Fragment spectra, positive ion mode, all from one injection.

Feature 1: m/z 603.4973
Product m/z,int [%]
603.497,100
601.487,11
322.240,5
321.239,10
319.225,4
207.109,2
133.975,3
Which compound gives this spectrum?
Likely formula C36H68O5 ([M+Na]+, ion C36H68NaO5+). It comes off at 11.1 min.

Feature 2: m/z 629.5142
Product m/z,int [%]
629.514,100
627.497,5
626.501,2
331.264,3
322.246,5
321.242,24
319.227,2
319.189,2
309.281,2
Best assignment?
Ion formula probably C38H70NaO5+. It comes off at 10.8 min.

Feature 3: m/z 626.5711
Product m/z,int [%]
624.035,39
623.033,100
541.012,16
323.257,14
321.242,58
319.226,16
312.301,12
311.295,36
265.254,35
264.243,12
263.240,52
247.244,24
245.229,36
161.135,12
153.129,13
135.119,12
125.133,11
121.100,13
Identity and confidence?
Likely formula C38H72O5 ([M+NH4]+, ion C38H76NO5+). (p = 0.75). It comes off at 11.2 min.
Structure candidates for C38H72O5 [M+NH4]+, most likely first: CCCCCCCCCCCCCCCCCC(=O)OCCOC(=O)CCCCCCCC=CCC(O)CCCCCC (in silico), p=0.05; CCCCCCC(O)CC=CCCCCCCCOCCCOC(=O)CCCCCCCC=CCC(O)CCCCCC, p=0.04; octadecanoyloxy 2-ethenyloctadecaneperoxoate, C=CC(CCCCCCCCCCCCCCCC)C(=O)OOOC(=O)CCCCCCCCCCCCCCCCC, p=0.03; something else, p=0.88

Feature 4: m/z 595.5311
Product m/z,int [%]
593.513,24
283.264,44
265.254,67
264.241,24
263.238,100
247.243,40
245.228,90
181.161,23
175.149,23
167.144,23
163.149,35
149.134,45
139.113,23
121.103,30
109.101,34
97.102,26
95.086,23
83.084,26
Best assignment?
Ion formula probably C37H71O5+. It comes off at 10.9 min.

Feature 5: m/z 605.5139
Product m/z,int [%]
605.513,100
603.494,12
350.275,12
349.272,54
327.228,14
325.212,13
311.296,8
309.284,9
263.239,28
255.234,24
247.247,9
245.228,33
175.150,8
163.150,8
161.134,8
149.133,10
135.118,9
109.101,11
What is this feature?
Ion formula probably C38H69O5+. (p = 0.56). It comes off at 11.3 min.
Structure candidates for C38H70O6 [M+H-H2O]+, most likely first: CCCCCCC(O)CC=CCCCCCCCC(=O)OCCOC(=O)CCCCCCCC=CCC(O)CCCCCC, p=0.40; something else, p=0.60

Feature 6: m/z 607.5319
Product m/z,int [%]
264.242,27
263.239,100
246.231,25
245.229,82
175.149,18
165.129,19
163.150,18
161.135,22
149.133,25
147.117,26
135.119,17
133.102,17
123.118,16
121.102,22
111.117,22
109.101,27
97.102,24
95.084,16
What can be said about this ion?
Ion formula probably C38H71O5+. It comes off at 10.7 min.

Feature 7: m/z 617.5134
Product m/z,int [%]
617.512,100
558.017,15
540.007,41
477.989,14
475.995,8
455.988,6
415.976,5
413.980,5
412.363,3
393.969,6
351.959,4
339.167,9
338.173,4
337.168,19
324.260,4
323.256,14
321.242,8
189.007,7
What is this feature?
Ion formula C37H70NaO5+; adduct and structure open. Another ion of the same compound would help confirm this. It comes off at 10.9 min.

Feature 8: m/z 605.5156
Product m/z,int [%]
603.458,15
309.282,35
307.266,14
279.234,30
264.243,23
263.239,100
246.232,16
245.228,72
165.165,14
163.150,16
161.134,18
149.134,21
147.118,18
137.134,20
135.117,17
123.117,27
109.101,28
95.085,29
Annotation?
Likely formula C36H70O5 ([M+Na]+, ion C36H70NaO5+). Class: Fatty Acyls. Another ion of the same compound would help confirm this. (p = 0.85). It comes off at 10.5 min.

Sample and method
Organism or sample type: Homo sapiens
MS platform: maXis
Preparation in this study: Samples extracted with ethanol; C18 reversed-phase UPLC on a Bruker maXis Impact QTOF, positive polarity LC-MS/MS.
Clinical group: healthy late preterm infant
Method: C18 RP-UPLC maXis Impact positive mode
Material: feces
MassIVE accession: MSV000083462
